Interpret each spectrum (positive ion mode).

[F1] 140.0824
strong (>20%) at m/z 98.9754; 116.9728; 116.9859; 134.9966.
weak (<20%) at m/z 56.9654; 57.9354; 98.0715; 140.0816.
Ion formula probably C6H10N3O+. This spectrum alone may not be enough to confirm it. Some main peaks are unassigned, so the spectrum may be mixed. RT 0.6 min.

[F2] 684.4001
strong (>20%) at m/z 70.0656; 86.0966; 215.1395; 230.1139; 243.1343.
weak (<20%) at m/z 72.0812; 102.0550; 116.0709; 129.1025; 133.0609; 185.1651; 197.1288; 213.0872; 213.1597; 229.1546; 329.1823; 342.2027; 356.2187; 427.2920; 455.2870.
Low-mass fragments fit 86.0966 C5H12N+, 70.0656 C4H8N+. Formula: undetermined. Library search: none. RT 1.1 min.

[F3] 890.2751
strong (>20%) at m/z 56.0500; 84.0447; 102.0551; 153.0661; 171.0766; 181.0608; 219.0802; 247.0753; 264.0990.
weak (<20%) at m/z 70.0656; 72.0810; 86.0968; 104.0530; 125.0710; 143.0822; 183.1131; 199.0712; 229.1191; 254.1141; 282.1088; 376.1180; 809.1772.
Low-mass fragments fit 171.0766 C7H11N2O3+, 153.0661 C7H9N2O2+, 143.0822 C6H11N2O2+, 125.0710 C6H9N2O+, 102.0551 C4H8NO2+, 86.0968 C5H12N+, 84.0447 C4H6NO+, 72.0810 C4H10N+, 70.0656 C4H8N+, 56.0500 C3H6N+. Formula: undetermined. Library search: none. RT 4.9 min.

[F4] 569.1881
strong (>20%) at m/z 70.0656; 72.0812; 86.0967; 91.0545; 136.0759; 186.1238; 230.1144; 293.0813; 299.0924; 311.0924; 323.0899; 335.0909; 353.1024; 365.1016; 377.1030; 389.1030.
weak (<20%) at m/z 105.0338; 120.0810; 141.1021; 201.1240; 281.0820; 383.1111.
Low-mass fragments fit 141.1021 C7H13N2O+, 136.0759 C8H10NO+, 120.0810 C8H10N+, 91.0545 C7H7+, 86.0967 C5H12N+, 72.0812 C4H10N+, 70.0656 C4H8N+. Formula: undetermined. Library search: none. RT 6.7 min.

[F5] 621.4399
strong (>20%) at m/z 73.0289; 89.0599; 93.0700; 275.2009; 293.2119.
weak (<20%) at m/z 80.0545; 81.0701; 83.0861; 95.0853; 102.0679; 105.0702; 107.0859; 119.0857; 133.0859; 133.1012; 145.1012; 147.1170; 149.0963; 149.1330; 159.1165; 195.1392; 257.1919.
Low-mass fragments fit 149.1330 C11H17+, 149.0963 C10H13O+, 147.1170 C11H15+, 145.1012 C11H13+, 133.1012 C10H13+, 133.0859 C6H13O3+, 119.0857 C9H11+, 107.0859 C8H11+, 105.0702 C8H9+, 95.0853 C7H11+, 93.0700 C7H9+, 89.0599 C4H9O2+, 83.0861 C6H11+, 81.0701 C6H9+, 73.0289 C3H5O2+. Formula: undetermined. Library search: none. RT 8.7 min.

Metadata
Source given for the study: 818|Bacteroides thetaiotaomicron
Instrument: Q Exactive
Study design: Bacteroides thetaiotaomicron was cultured anaerobically in PSB medium enriched with extracts of burger ingredients. Cultures and uninoculated ingredient-medium references were sampled at 0 h and 72 h to see how the gut bacterium transforms food compounds.
Time: 0 h
Method: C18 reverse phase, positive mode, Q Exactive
Treatment: Ketchup extract
Extract: C18 SPE, methanol-water (1:1)
Medium: PSB
Study: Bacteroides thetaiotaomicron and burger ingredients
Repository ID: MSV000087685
